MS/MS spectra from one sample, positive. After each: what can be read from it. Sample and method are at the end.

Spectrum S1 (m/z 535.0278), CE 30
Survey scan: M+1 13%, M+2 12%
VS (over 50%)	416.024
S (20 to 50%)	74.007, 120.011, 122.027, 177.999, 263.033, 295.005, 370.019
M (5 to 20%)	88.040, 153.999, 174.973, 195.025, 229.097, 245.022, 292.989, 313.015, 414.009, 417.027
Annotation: Small ions: 88.040 C3H6NO2+. RT 13.0 min.

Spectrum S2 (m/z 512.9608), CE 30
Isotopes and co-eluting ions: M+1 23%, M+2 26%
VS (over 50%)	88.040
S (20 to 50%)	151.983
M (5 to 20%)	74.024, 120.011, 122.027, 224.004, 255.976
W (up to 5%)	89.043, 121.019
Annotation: Small ions: 88.040 C3H6NO2+, 74.024 C2H4NO2+. RT 13.0 min.

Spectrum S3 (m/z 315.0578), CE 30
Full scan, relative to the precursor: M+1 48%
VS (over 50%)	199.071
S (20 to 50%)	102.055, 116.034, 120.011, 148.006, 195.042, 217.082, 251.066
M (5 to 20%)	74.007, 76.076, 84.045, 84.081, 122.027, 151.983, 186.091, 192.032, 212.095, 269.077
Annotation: Mass differences fit H3PO4 to 217.082. Small ions: 116.034 C4H6NO3+, 102.055 C4H8NO2+, 84.081 C5H10N+, 84.045 C4H6NO+, 76.076 C3H10NO+. Often a marker: 84.081 (lysine or pipecolate immonium), 84.045 (glutamate or glutamine fragment); isomers are possible. RT 13.0 min.

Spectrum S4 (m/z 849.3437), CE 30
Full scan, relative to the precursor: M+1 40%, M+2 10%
VS (over 50%)	86.097 [C5H12N+], 242.149 [C11H20N3O3+], 245.076 [C9H13N2O6+]
S (20 to 50%)	199.071 [C8H11N2O4+], 203.102 [C8H15N2O4+], 217.082 [C8H13N2O5+], 231.097 [C9H15N2O5+], 244.092 [C9H14N3O5+], 262.103 [C9H16N3O6+], 358.160
M (5 to 20%)	101.071 [C4H9N2O+], 102.055 [C4H8NO2+], 131.118 [C6H15N2O+], 225.123 [C11H17N2O3+], 328.113, 356.108, 375.186, 457.156
Annotation: Ion C33H53N8O18+, likely [M+H]+ of C33H52N8O18; structure open. Confidence 0.84. RT 13.0 min.

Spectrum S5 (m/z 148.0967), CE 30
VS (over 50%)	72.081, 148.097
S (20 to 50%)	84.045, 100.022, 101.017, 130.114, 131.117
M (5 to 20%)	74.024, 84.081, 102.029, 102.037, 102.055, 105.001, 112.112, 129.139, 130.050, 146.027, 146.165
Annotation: The ion is C6H14NO3+. Another ion of the same compound would help confirm this. The spectrum may be mixed. RT 13.1 min.

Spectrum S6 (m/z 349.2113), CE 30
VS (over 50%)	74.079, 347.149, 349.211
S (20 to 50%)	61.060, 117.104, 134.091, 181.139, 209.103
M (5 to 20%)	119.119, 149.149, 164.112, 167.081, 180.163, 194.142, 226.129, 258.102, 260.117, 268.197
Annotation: Not annotated. RT 13.1 min.

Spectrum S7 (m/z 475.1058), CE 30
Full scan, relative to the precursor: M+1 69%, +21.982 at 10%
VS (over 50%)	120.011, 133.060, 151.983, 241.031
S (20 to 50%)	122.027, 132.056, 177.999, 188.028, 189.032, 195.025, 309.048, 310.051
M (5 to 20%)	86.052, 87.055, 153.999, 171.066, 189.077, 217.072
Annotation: Small ions: 87.055 C3H7N2O+. RT 13.1 min.

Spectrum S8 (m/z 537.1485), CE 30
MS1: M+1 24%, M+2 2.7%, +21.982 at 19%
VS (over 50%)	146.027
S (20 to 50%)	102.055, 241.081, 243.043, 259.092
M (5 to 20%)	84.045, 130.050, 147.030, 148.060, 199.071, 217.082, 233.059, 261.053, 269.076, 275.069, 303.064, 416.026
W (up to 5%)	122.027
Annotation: Small ions: 130.050 C5H8NO3+, 102.055 C4H8NO2+, 84.045 C4H6NO+. RT 13.1 min.

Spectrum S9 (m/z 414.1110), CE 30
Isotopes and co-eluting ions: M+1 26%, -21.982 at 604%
VS (over 50%)	285.069 [C9H14N2NaO7+], 299.085 [C10H16N2NaO7+], 414.111 [C14H21N3NaO10+ (precursor)]
S (20 to 50%)	170.042 [C5H9NNaO4+]
M (5 to 20%)	119.086 [C9H11+], 132.011, 152.032 [C5H7NNaO3+], 175.984 [C4H2NO7+], 221.988 [C5H4NO9+], 250.032 [C9H9NNaO6+], 267.058, 281.074 [C10H14N2NaO6+], 300.088, 369.090 [C13H18N2NaO9+ loss of CH3NO], 397.085 [C14H18N2NaO10+ loss of NH3]
W (up to 5%)	194.042, 261.210, 370.093
Annotation: Ion C14H21N3NaO10+, likely [M+Na]+ of C14H21N3O10; structure open. Another ion of the same compound would help confirm this. Confidence 0.88. RT 13.1 min.

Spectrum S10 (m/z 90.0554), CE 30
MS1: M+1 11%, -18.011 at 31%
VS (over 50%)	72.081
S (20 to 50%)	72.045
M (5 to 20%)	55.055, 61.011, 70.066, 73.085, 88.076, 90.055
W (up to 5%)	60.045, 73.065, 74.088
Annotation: Mass differences fit H2O to 72.045. Small ions: 72.045 C3H6NO+. RT 13.1 min.

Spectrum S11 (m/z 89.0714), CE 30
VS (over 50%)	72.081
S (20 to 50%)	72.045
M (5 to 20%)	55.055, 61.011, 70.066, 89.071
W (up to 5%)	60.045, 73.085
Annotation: Mass differences fit NH3 to 72.045. Small ions: 72.045 C3H6NO+. The spectrum may be mixed. RT 13.1 min.

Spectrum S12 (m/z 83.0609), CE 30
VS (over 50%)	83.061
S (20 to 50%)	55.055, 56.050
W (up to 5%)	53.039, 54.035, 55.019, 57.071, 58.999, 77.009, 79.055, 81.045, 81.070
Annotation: Mass differences fit HCN to 56.050. RT 13.1 min.

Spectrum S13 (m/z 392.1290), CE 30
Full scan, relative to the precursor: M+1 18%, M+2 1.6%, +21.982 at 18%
VS (over 50%)	102.055 [C4H8NO2+], 217.082 [C8H13N2O5+]
S (20 to 50%)	84.045 [C4H6NO+], 130.050 [C5H8NO3+], 148.060 [C5H10NO4+], 182.045 [C8H8NO4+], 245.076 [C9H13N2O6+]
M (5 to 20%)	70.029 [C3H4NO+], 144.065 [C6H10NO3+], 171.076 [C7H11N2O3+], 172.060 [C7H10NO4+], 199.071 [C8H11N2O4+], 218.085, 228.050 [C9H10NO6+], 241.082 [C10H13N2O5+], 259.092 [C10H15N2O6+]
W (up to 5%)	133.061 [C4H9N2O3+], 149.023
Annotation: [M+H]+ of C14H21N3O10; a weak lead is Asp-Glu-Glu, NC(CC(=O)O)C(=O)NC(CCC(=O)O)C(=O)NC(CCC(=O)O)C(=O)O or something close to it. Confidence 0.51. RT 13.2 min.
Possible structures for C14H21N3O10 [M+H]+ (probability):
- Asp-Glu-Glu, NC(CC(=O)O)C(=O)NC(CCC(=O)O)C(=O)NC(CCC(=O)O)C(=O)O: 0.29
- none of these: 0.71

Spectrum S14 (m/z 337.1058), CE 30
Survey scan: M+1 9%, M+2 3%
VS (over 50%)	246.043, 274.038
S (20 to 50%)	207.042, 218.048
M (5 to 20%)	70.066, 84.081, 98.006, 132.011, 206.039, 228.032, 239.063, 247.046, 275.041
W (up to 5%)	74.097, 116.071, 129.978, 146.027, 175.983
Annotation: Mass differences fit C3H9NO2 to 246.043. Small ions: 84.081 C5H10N+, 70.066 C4H8N+. RT 13.2 min.

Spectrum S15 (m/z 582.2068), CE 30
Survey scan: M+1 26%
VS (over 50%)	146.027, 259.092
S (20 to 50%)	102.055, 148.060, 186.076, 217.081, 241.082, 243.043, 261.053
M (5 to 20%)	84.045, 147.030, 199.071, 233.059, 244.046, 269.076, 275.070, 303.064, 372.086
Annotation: Small ions: 102.055 C4H8NO2+, 84.045 C4H6NO+. RT 13.2 min.

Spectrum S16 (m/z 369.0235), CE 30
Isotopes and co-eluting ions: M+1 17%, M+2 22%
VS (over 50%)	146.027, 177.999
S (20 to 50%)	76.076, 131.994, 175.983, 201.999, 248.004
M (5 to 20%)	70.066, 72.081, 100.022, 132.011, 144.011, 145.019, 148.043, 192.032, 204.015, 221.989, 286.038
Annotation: Small ions: 76.076 C3H10NO+, 72.081 C4H10N+, 70.066 C4H8N+. RT 13.2 min.

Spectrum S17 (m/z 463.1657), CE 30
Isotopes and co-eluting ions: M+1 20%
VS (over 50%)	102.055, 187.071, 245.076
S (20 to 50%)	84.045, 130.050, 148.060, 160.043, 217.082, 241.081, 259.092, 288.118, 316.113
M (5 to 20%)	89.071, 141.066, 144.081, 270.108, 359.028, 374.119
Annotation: Tentative formulas, best first: C26H24FN2O5+ (score 0.27, explains 94%). Small ions: 144.081 C10H10N+, 141.066 C6H9N2O2+, 130.050 C5H8NO3+, 102.055 C4H8NO2+, 89.071 C3H9N2O+, 84.045 C4H6NO+. Often a marker: 84.045 (glutamate or glutamine fragment); isomers are possible. RT 13.2 min.

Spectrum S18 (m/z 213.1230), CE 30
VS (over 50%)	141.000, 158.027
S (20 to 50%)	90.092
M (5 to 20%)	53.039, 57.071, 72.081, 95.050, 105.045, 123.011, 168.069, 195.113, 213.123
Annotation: Best ion formula, uncertain: C10H17N2O3+. The call may need more than this one scan. The spectrum may be mixed. RT 13.3 min.

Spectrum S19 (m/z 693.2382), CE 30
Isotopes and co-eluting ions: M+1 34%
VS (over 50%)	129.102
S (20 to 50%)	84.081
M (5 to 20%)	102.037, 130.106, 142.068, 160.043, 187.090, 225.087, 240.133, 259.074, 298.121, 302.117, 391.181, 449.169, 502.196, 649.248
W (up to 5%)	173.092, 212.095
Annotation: Tentative formulas, best first: C41H36F3N2O3S+ (score 0.24, explains 96%). Small ions: 129.102 C6H13N2O+, 84.081 C5H10N+. Often a marker: 84.081 (lysine or pipecolate immonium); isomers are possible. RT 13.3 min.

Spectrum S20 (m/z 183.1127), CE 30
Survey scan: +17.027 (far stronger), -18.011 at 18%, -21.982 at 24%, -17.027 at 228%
VS (over 50%)	136.076 [C8H10NO+ loss of CH5NO], 165.054
S (20 to 50%)	123.044 [C7H7O2+ loss of C2H8N2], 139.123 [C8H15N2+ loss of CO2]
M (5 to 20%)	72.081 [C4H10N+], 74.097 [C4H12N+], 113.107 [C6H13N2+ loss of C3H2O2], 119.049 [C8H7O+ loss of CH8N2O], 137.079, 147.044, 166.058, 183.113 [C9H15N2O2+ (precursor)]
W (up to 5%)	99.056 [C4H7N2O+ loss of C5H8O], 123.081, 127.050, 181.097
Annotation: Best ion formula, uncertain: C9H15N2O2+. Confidence 0.51. RT 13.3 min.

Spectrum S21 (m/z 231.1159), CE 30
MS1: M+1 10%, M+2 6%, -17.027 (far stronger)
VS (over 50%)	70.066 [C4H8N+], 72.081 [C4H10N+], 77.071 [C2H9N2O+], 141.000, 158.027 [C6H8NO2S+ loss of C4H11N], 229.045
S (20 to 50%)	74.061 [C3H8NO+], 84.081 [C5H10N+], 130.086 [C6H12NO2+], 181.097 [C9H13N2O2+ loss of CH6S], 184.984, 214.089 [C10H16NO2S+ loss of NH3], 214.129
M (5 to 20%)	97.065 [C6H9O+], 186.022, 212.128, 213.124, 215.084 [C9H15N2O2S+ loss of CH4]
Annotation: Best ion formula, uncertain: C10H19N2O2S+. Confidence 0.69. RT 13.3 min.

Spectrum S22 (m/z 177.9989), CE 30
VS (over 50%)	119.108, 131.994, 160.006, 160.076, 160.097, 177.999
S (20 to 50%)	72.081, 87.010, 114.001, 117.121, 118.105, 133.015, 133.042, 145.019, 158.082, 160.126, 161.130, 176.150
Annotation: Best ion formula, uncertain: C5H8NO2S2+. Some main peaks are unassigned, so the spectrum may be mixed. The spectrum may be mixed. RT 13.4 min.

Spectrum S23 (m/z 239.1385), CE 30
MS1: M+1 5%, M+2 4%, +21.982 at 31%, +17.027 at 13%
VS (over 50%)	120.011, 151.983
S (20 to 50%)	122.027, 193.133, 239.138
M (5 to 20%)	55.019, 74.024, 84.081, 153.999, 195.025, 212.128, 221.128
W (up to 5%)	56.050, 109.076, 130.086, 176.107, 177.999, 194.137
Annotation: The ion is C12H19N2O3+. This scan alone may not settle the call. Some main peaks are unassigned, so the spectrum may be mixed. RT 13.4 min.

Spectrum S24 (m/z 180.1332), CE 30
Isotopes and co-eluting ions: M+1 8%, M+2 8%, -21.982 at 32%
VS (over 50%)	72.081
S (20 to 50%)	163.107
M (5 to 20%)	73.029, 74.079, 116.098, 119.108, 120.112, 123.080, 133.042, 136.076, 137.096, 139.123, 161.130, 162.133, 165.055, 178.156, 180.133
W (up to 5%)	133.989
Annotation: Mass differences fit NH3 to 163.107. Small ions: 72.081 C4H10N+. RT 13.4 min.

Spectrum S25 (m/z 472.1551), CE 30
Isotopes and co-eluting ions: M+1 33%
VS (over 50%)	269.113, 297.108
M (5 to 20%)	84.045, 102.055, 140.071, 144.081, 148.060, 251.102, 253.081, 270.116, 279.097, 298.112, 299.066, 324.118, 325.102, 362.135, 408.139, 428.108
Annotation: Tentative formulas, best first: C20H30N3O6S2+ (score 0.11, explains 96%). Small ions: 144.081 C10H10N+, 140.071 C7H10NO2+, 102.055 C4H8NO2+, 84.045 C4H6NO+. RT 13.5 min.

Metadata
Organism or sample type: Mus musculus gut microbiota
MS platform: Thermo Q Exactive Orbitrap
Method: HILIC positive mode
Dose: 4 g/L
Time: 24 h
Treatment: 13C-inulin
Material: culture medium of fecal microbiota
Sample: matrix: Media
Dataset: Analysis of metabolites in gut microbioal culture media and microbial cells
